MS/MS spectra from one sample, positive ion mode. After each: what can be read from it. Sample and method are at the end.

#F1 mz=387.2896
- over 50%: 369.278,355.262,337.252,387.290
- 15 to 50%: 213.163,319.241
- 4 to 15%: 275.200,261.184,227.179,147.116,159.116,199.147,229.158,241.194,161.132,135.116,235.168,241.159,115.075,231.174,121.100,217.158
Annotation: Tentatively Cholic Acid, Methyl Ester, COC(=O)CCC(C)C1CCC2C3C(O)CC4CC(O)CCC4(C)C3CC(O)C12C or a related isomer (C25H42O5, [M+H-2H2O]+). Likely class: Steroids and steroid derivatives. Confidence 0.50. RT = 9.9 min.
Peak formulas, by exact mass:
  387.290: C25H39O3+ precursor
  369.278: C25H37O2+
  355.262: C24H35O2+
  337.252: C24H33O+
  319.241: C24H31+
  275.200: C18H27O2+
  261.184: C17H25O2+
  241.194: C18H25+
  241.159: C17H21O+
  235.168: C15H23O2+
  231.174: C16H23O+
  229.158: C16H21O+
  227.179: C17H23+
  217.158: C15H21O+
  213.163: C16H21+
  199.147: C15H19+
  161.132: C12H17+
  159.116: C12H15+
  147.116: C11H15+
  135.116: C10H15+
  121.100: C9H13+
  115.075: C6H11O2+

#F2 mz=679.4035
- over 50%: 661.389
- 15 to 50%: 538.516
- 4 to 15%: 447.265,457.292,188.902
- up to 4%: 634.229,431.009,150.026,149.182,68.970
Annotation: Best ion formula, uncertain: C35H60NaO11+. Confidence 0.51. RT = 10.6 min.
Peak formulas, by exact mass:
  661.389: C35H58NaO10+

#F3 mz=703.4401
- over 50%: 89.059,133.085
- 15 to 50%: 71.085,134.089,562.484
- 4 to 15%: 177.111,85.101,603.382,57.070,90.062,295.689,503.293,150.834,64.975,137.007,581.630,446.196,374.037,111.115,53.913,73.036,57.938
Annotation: Low-mass fragments fit 133.085 C6H13O3+, 89.059 C4H9O2+, 85.101 C6H13+, 71.085 C5H11+, 57.070 C4H9+. RT = 11.5 min

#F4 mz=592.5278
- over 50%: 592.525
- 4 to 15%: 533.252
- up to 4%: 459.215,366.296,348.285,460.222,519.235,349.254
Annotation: Composition C35H71NNaO4+; not identified further. This ion alone may not settle the call. RT = 13.9 min

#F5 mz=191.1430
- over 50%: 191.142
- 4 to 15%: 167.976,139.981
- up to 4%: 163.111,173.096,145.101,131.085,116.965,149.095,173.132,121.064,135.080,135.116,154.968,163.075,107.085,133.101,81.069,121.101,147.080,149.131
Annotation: Composition C13H19O+; not identified further. RT = 14.2 min

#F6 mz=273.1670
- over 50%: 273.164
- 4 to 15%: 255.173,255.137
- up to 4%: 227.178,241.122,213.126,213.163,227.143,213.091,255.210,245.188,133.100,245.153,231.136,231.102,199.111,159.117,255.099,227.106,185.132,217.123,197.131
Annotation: Low-mass fragments fit 159.117 C12H15+, 133.100 C10H13+. RT = 14.4 min

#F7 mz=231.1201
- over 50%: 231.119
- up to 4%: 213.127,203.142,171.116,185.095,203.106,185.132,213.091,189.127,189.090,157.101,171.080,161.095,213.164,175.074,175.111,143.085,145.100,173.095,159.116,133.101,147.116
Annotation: Composition C9H20NaO5+; not identified further. This ion alone may not settle the call. RT = 15.0 min

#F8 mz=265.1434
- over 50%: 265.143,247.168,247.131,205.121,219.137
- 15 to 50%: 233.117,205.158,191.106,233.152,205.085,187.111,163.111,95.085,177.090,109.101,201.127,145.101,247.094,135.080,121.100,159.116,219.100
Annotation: Composition C15H21O4+; not identified further. Confidence 1.00. RT = 15.3 min.
Peak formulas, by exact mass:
  265.143: C15H21O4+ precursor
  247.131: C15H19O3+
  233.117: C14H17O3+
  219.137: C14H19O2+
  219.100: C13H15O3+
  205.121: C13H17O2+
  205.085: C12H13O3+
  201.127: C14H17O+
  191.106: C12H15O2+
  187.111: C13H15O+
  177.090: C11H13O2+
  163.111: C11H15O+
  159.116: C12H15+
  145.101: C11H13+
  135.080: C9H11O+
  121.100: C9H13+
  109.101: C8H13+
  95.085: C7H11+

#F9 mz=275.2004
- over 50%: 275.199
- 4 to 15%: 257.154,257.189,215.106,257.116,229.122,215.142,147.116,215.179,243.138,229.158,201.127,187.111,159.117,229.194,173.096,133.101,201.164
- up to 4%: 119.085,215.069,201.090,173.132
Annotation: Best ion formula, uncertain: C18H27O2+. Possibly formed in the source. Confidence 0.78. RT = 15.5 min.
Peak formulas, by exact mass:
  275.199: C18H27O2+ precursor
  257.189: C18H25O+
  229.194: C17H25+
  229.158: C16H21O+
  215.179: C16H23+
  215.142: C15H19O+
  201.164: C15H21+
  201.127: C14H17O+
  187.111: C13H15O+
  173.132: C13H17+
  173.096: C12H13O+
  159.117: C12H15+
  147.116: C11H15+
  133.101: C10H13+
  119.085: C9H11+

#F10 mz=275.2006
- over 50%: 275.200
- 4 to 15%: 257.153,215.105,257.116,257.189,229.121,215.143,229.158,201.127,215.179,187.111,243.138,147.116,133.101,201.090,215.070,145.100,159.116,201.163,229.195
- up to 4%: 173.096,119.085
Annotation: Best ion formula, uncertain: C18H27O2+. Confidence 0.78. RT = 16.0 min.
Peak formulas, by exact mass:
  275.200: C18H27O2+ precursor
  257.189: C18H25O+
  229.195: C17H25+
  229.158: C16H21O+
  215.179: C16H23+
  215.143: C15H19O+
  201.163: C15H21+
  201.127: C14H17O+
  187.111: C13H15O+
  173.096: C12H13O+
  159.116: C12H15+
  147.116: C11H15+
  145.100: C11H13+
  133.101: C10H13+
  119.085: C9H11+

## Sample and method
Source given for the study: environmental samples
MS platform: LTQ Orbitrap Elite
Material: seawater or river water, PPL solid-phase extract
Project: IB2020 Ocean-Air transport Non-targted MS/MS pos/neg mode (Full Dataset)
